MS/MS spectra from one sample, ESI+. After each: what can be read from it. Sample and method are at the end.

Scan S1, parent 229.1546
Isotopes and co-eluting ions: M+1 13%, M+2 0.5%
57.070, int 70 (C4H9+) | 58.065, int 133 (C3H8N+) | 60.081, int 348 (C3H10N+) | 61.084, int 139 |
70.065, int 354 (C4H8N+) | 71.069, int 134 | 98.060, int 109 (C5H8NO+) | 100.076, int 353 (C5H10NO+) |
124.076, int 109 (C7H10NO+) | 125.079, int 165 | 130.050, int 141 (C5H8NO3+ (C6H13N lost)) | 142.086, int 701 (C7H12NO2+ (C4H9NO lost)) |
143.090, int 1000 | 171.085, int 132 | 194.082, int 155 | 205.879, int 72 |
213.087, int 96
Identity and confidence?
The ion is C11H21N2O3+. Confidence 0.95. Eluted at 1.5 min. CE 35.

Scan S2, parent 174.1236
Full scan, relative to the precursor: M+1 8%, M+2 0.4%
46.065, int 1000 (C2H8N+) | 47.069, int 544 | 71.060, int 139 (C3H7N2+) | 72.064, int 161 |
84.081, int 149 (C5H10N+ (C2H6N2O2 lost)) | 86.060, int 215 (C4H8NO+ (C3H8N2O lost)) | 87.044, int 368 (C4H7O2+ (C3H9N3 lost)) | 87.063, int 135 |
88.047, int 322 | 89.964, int 172 | 90.055, int 161 (C3H8NO2+ (C4H8N2 lost)) | 102.055, int 159 (C4H8NO2+ (C3H8N2 lost)) |
104.071, int 238 (C4H10NO2+ (C3H6N2 lost)) | 105.074, int 184 | 130.086, int 272 (C6H12NO2+ (CH4N2 lost)) | 130.123, int 129 |
140.071, int 522 | 158.081, int 441
What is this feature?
C7H16N3O2+; most likely C7H15N3O2 as [M+H]+. No structure assigned. Confidence 0.77. Eluted at 1.5 min. CE 35.

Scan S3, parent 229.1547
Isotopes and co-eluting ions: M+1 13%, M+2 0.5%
58.065, int 8 (C3H8N+) | 60.081, int 20 (C3H10N+ protonated trimethylamine) | 70.065, int 22 (C4H8N+ pyrrolinium (proline/pyrrolidine immonium)) | 124.076, int 14 (C7H10NO+) |
142.086, int 78 (C7H12NO2+ (C4H9NO lost)) | 143.089, int 6 | 170.081, int 8 (C8H12NO3+ (C3H9N lost)) | 229.155, int 1000 (precursor)
Best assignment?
Likely Tmap, CC(C(=O)N1CCCC1C(=O)[O-])[N+](C)(C)C (C11H21N2O3, [M]+). Confidence 0.71. Eluted at 1.6 min. CE 35.
Possible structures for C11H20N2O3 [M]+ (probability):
0.71 Tmap, CC(C(=O)N1CCCC1C(=O)[O-])[N+](C)(C)C
0.29 something else

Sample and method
Instrument: Thermo Orbitrap Exploris 480
Run details: run type: pooled QC; material: Urine; chromatography: Reversed phase; ACQUITY UPLC HSS C18 (100 x 2.1mm,1.8um); sample source: Solvent Mixture
Study: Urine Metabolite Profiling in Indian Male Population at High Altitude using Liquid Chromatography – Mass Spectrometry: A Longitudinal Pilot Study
